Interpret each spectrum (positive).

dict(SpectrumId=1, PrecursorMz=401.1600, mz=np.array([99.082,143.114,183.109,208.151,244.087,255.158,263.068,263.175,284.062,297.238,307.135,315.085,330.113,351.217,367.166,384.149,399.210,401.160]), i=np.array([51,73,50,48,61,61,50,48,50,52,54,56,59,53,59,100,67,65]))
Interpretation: Ion formula probably C22H25O7+. A better scan would help confirm this. Some main peaks are unassigned, so the spectrum may be mixed. tR 3.8 min.

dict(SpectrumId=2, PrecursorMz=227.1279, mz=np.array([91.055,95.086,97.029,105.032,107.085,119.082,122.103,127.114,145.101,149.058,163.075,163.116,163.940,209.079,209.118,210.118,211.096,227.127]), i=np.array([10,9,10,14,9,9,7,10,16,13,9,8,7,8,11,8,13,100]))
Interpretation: The ion is C12H19O4+. tR 3.8 min.

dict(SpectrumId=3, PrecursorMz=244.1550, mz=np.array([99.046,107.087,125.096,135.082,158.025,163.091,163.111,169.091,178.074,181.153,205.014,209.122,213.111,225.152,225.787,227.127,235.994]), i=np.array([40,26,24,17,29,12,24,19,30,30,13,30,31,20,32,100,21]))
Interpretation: Ion formula probably C12H22NO4+. tR 3.8 min.

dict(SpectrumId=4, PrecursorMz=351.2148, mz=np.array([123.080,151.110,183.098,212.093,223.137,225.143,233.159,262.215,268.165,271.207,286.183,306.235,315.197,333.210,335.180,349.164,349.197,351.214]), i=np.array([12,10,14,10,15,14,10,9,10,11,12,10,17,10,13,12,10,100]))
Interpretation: Ion formula probably C20H31O5+. A better scan would help confirm this. tR 3.9 min.

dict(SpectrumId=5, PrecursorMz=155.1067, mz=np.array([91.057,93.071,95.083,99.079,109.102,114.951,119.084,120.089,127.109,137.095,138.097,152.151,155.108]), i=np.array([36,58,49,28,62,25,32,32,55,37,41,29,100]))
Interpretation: The ion is C9H15O2+. A better scan would help confirm this. tR 3.9 min.

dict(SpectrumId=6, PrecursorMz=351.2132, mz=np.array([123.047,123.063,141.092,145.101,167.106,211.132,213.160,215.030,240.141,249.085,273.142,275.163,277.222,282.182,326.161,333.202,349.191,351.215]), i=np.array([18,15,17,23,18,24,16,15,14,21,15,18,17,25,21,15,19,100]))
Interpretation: Ion formula probably C20H31O5+. A better scan would help confirm this. tR 3.9 min.

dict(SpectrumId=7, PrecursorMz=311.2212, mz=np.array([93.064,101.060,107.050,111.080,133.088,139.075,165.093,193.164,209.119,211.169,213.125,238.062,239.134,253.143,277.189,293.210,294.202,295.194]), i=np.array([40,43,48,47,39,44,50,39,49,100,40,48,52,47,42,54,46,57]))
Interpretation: Losses from the precursor: H2O to 293.210. By mass alone: 107.050 C7H7O+. tR 4.0 min.

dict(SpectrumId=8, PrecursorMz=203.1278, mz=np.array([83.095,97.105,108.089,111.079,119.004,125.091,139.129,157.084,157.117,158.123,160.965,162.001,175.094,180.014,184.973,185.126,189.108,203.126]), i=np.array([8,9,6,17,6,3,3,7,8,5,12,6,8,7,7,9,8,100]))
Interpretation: The ion is C10H19O4+. A better scan would help confirm this. tR 4.0 min.

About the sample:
Organism or sample type: Homo sapiens
MS platform: maXis
Study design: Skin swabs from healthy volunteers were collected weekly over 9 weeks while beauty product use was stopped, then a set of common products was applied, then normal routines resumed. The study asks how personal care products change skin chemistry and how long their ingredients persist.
Treatment: common beauty products applied
Time: week 5.5
Material: skin swab, Face
Clinical group: healthy
Method: C18 positive ESI, maXis Q-TOF
Project: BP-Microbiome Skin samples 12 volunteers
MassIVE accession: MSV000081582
